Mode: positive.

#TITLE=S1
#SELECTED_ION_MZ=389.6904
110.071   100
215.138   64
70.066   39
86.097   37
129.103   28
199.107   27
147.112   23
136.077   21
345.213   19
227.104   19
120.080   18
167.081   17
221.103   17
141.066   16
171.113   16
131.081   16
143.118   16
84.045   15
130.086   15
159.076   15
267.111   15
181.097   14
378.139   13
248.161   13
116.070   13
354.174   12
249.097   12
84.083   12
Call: Fragments with one fitting formula: 171.113 C8H15N2O2+, 159.076 C6H11N2O3+, 147.112 C6H15N2O2+, 143.118 C7H15N2O+, 141.066 C6H9N2O2+, 131.081 C5H11N2O2+, 110.071 C5H8N3+, 84.045 C4H6NO+. It comes off at 2.7 min.

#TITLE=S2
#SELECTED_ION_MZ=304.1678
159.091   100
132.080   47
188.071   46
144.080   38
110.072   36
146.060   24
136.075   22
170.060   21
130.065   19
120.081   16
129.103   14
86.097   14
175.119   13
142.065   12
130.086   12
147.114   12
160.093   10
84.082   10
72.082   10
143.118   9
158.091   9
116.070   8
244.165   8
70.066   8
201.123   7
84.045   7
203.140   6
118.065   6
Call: Fragments with one fitting formula: 144.080 C10H10N+, 143.118 C7H15N2O+, 142.065 C10H8N+, 136.075 C8H10NO+, 132.080 C9H10N+, 130.086 C6H12NO2+, 130.065 C9H8N+, 118.065 C8H8N+, 116.070 C5H10NO2+, 110.072 C5H8N3+, 84.045 C4H6NO+. It comes off at 2.8 min.

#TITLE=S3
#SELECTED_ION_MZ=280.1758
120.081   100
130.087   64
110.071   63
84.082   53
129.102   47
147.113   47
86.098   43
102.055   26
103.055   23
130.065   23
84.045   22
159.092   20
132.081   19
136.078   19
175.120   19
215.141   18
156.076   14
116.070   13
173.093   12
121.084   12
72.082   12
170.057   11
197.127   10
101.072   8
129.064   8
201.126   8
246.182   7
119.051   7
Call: Fragments with one fitting formula: 159.092 C10H11N2+, 147.113 C6H15N2O2+, 130.087 C6H12NO2+, 110.071 C5H8N3+, 102.055 C4H8NO2+. It comes off at 2.8 min.

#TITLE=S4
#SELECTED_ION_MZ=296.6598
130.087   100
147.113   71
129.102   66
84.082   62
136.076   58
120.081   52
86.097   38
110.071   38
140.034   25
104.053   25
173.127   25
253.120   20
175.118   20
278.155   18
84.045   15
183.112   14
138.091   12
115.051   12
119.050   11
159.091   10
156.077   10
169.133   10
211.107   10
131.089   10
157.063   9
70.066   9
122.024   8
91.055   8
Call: Fragments with one fitting formula: 84.045 C4H6NO+. It comes off at 2.8 min.

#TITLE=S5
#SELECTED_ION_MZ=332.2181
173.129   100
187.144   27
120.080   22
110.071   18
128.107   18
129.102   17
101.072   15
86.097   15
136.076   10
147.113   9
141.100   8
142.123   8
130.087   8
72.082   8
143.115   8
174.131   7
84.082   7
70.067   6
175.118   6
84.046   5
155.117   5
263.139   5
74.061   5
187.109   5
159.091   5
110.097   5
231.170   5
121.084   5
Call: Ion C15H30N3O5+, likely [M+H]+ of C15H29N3O5; structure open. Confidence 0.96. It comes off at 2.6 min.
Candidates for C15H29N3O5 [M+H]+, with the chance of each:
Thr-Val-Ile, CCC(C)C(NC(=O)C(NC(=O)C(N)C(C)O)C(C)C)C(=O)O: 19%
Thr-Val-Leu, CC(C)CC(NC(=O)C(NC(=O)C(N)C(C)O)C(C)C)C(=O)O: 17%
something else: 64%
Assigned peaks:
231.170 = C11H23N2O3+
187.144 = C9H19N2O2+
187.109 = C8H15N2O3+
173.129 = C8H17N2O2+
159.091 = C10H11N2+
155.117 = C8H15N2O+
147.113 = C6H15N2O2+
142.123 = C8H16NO+
136.076 = C8H10NO+
128.107 = C7H14NO+
110.097 = C7H12N+
110.071 = C5H8N3+
86.097 = C5H12N+

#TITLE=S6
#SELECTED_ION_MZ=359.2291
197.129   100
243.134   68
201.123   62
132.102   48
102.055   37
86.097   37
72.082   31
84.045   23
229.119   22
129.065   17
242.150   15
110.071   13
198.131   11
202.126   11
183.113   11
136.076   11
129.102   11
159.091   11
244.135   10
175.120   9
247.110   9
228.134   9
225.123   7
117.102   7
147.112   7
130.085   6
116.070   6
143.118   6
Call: Ion C16H31N4O5+, likely [M+H]+ of C16H30N4O5; structure open. This scan alone may not settle the call. Confidence 0.86. It comes off at 2.7 min.
Assigned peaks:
243.134 = C11H19N2O4+
242.150 = C11H20N3O3+
229.119 = C10H17N2O4+
228.134 = C10H18N3O3+
225.123 = C11H17N2O3+
201.123 = C9H17N2O3+
197.129 = C10H17N2O2+
183.113 = C9H15N2O2+
175.120 = C6H15N4O2+
159.091 = C10H11N2+
147.112 = C6H15N2O2+
143.118 = C7H15N2O+
136.076 = C8H10NO+
132.102 = C6H14NO2+
129.065 = C5H9N2O2+
117.102 = C5H13N2O+
110.071 = C5H8N3+
102.055 = C4H8NO2+
86.097 = C5H12N+
84.045 = C4H6NO+

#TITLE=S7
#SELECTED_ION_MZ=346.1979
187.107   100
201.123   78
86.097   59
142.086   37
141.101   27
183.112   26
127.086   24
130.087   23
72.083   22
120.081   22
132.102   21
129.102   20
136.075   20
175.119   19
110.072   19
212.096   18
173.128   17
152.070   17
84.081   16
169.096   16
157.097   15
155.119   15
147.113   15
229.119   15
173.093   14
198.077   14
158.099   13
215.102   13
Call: [M+H]+ of C15H27N3O6; a weak lead is Leu-Asp-Val, CC(C)CC(N)C(=O)NC(CC(=O)O)C(=O)NC(C(=O)O)C(C)C or something close to it. Confidence 0.51. It comes off at 2.6 min.
Assigned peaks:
229.119 = C10H17N2O4+
215.102 = C9H15N2O4+
201.123 = C9H17N2O3+
198.077 = C9H12NO4+
187.107 = C8H15N2O3+
183.112 = C9H15N2O2+
173.128 = C8H17N2O2+
173.093 = C7H13N2O3+
157.097 = C7H13N2O2+
152.070 = C8H10NO2+
147.113 = C6H15N2O2+
142.086 = C7H12NO2+
136.075 = C8H10NO+
132.102 = C6H14NO2+
127.086 = C6H11N2O+
110.072 = C5H8N3+
86.097 = C5H12N+
84.081 = C5H10N+

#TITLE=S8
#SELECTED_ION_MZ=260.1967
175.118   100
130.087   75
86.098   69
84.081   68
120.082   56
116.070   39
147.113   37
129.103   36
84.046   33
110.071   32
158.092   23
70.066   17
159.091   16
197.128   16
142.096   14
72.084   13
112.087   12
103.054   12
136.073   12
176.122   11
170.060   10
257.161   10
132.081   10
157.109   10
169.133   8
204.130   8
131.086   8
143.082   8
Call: Tentative composition C12H26N3O3+. Likely class: Carboxylic acids and derivatives. This scan alone may not settle the call. Confidence 0.88. It comes off at 2.6 min.
Assigned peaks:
197.128 = C10H17N2O2+ (C2H9NO lost)
169.133 = C9H17N2O+ (C3H9NO2 lost)
158.092 = C6H12N3O2+
147.113 = C6H15N2O2+
143.082 = C6H11N2O2+
132.081 = C9H10N+
131.086 = C10H11+
130.087 = C6H12NO2+
116.070 = C5H10NO2+
112.087 = C5H10N3+
110.071 = C5H8N3+
103.054 = C8H7+
84.081 = C5H10N+
70.066 = C4H8N+

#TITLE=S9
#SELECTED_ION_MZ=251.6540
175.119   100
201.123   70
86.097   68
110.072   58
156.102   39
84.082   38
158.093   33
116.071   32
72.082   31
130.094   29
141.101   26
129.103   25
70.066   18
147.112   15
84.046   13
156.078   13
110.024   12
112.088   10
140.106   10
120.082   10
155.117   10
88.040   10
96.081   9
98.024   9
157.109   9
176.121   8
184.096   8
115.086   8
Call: No annotation. It comes off at 2.7 min.

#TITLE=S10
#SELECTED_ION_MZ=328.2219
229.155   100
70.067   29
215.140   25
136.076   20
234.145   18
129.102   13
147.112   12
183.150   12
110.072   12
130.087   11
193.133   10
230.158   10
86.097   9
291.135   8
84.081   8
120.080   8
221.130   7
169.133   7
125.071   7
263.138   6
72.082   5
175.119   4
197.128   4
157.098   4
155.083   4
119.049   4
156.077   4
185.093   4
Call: [M+H]+ of C16H29N3O4; a weak lead is CCC(C)C(NC(=O)C1CCCN1C(=O)C(N)C(C)C)C(=O)O or something close to it. Confidence 0.52. It comes off at 2.7 min.
Candidates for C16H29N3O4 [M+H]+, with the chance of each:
CCC(C)C(NC(=O)C1CCCN1C(=O)C(N)C(C)C)C(=O)O: 32%
Diprotin B, CC(C)CC(NC(=O)C1CCCN1C(=O)C(N)C(C)C)C(=O)O: 21%
Ile-Pro-Val, CCC(C)C(N)C(=O)N1CCCC1C(=O)NC(C(=O)O)C(C)C: 4%
something else: 43%
Assigned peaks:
234.145 = C9H20N3O4+ (C7H10 lost)
229.155 = C11H21N2O3+ (C5H9NO lost)
197.128 = C10H17N2O2+
193.133 = C11H17N2O+
183.150 = C10H19N2O+
169.133 = C9H17N2O+
157.098 = C7H13N2O2+
147.112 = C6H15N2O2+
136.076 = C8H10NO+
130.087 = C6H12NO2+
125.071 = C6H9N2O+
110.072 = C5H8N3+
86.097 = C5H12N+
84.081 = C5H10N+

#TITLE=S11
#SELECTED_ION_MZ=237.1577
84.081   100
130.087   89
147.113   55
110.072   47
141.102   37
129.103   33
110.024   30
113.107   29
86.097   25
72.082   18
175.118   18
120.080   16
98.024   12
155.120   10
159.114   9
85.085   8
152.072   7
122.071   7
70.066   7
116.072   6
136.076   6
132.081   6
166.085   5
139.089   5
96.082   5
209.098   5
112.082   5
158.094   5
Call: Fragments with one fitting formula: 147.113 C6H15N2O2+, 141.102 C7H13N2O+, 132.081 C9H10N+, 130.087 C6H12NO2+, 113.107 C6H13N2+, 86.097 C5H12N+. It comes off at 2.7 min.

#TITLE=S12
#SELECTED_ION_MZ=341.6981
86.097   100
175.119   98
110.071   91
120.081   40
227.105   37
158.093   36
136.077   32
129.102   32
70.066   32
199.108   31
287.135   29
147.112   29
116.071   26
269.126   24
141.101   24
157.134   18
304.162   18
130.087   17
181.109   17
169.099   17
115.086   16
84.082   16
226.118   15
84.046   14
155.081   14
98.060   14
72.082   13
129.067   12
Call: Fragments with one fitting formula: 116.071 C5H10NO2+, 110.071 C5H8N3+, 98.060 C5H8NO+, 86.097 C5H12N+. It comes off at 2.7 min.

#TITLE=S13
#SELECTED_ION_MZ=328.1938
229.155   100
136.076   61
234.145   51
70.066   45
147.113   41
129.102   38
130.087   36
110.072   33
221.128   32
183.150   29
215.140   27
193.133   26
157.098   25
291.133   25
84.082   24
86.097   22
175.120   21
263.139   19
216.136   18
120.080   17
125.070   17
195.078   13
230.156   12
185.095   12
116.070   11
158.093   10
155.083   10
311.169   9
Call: Tentative composition C17H30NO3S+. This spectrum alone may not be enough to confirm it. Much of the strong signal is not assigned to this ion. It comes off at 2.7 min.

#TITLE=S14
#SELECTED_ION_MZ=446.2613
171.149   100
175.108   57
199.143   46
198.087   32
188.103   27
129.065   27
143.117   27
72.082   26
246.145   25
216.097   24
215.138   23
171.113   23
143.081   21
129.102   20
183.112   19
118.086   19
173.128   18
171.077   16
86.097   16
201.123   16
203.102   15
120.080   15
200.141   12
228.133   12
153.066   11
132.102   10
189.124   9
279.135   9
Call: Tentative composition C19H36N5O7+. Confidence 0.54. It comes off at 2.6 min.
Assigned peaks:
246.145 = C10H20N3O4+
216.097 = C8H14N3O4+
215.138 = C10H19N2O3+
203.102 = C8H15N2O4+
201.123 = C9H17N2O3+
199.143 = C10H19N2O2+
198.087 = C8H12N3O3+
189.124 = C8H17N2O3+
188.103 = C7H14N3O3+
183.112 = C9H15N2O2+
175.108 = C7H15N2O3+
171.149 = C9H19N2O+
171.113 = C8H15N2O2+
171.077 = C7H11N2O3+
153.066 = C7H9N2O2+
143.081 = C6H11N2O2+
132.102 = C6H14NO2+
118.086 = C5H12NO2+
86.097 = C5H12N+

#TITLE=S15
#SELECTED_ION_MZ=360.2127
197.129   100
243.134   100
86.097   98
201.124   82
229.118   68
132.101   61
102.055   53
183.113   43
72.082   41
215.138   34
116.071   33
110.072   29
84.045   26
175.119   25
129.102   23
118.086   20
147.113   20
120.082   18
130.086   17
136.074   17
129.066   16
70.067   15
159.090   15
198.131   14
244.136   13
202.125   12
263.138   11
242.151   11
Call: [M+H]+ of C16H29N3O6; a weak lead is Glu-Leu-Val, CC(C)CC(NC(=O)C(N)CCC(=O)O)C(=O)NC(C(=O)O)C(C)C or something close to it. Confidence 0.51. It comes off at 2.7 min.
Candidates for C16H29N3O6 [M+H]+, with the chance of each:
Val-Glu-Leu, CC(C)CC(NC(=O)C(CCC(=O)O)NC(=O)C(N)C(C)C)C(=O)O: 11%
Glu-Leu-Val, CC(C)CC(NC(=O)C(N)CCC(=O)O)C(=O)NC(C(=O)O)C(C)C: 6%
Val-Glu-Ile, CCC(C)C(NC(=O)C(CCC(=O)O)NC(=O)C(N)C(C)C)C(=O)O: 6%
Glu-Val-Leu, CC(C)CC(NC(=O)C(NC(=O)C(N)CCC(=O)O)C(C)C)C(=O)O: 4%
Glu-Ile-Val, CCC(C)C(NC(=O)C(N)CCC(=O)O)C(=O)NC(C(=O)O)C(C)C: 3%
something else: 70%
Assigned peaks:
263.138 = C14H19N2O3+ (C2H11NO3 lost)
243.134 = C11H19N2O4+
229.118 = C10H17N2O4+
215.138 = C10H19N2O3+
201.124 = C9H17N2O3+
197.129 = C10H17N2O2+
183.113 = C9H15N2O2+
147.113 = C6H15N2O2+
132.101 = C6H14NO2+
130.086 = C6H12NO2+
129.066 = C5H9N2O2+
118.086 = C5H12NO2+
116.071 = C5H10NO2+
110.072 = C5H8N3+
102.055 = C4H8NO2+
86.097 = C5H12N+
84.045 = C4H6NO+

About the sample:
Species: Mus musculus
Acquired on: impact
Study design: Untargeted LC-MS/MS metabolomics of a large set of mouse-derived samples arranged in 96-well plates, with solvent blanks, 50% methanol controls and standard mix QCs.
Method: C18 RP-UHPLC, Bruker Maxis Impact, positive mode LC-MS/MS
Keywords: GNPS, Metabolomics, mus musculus
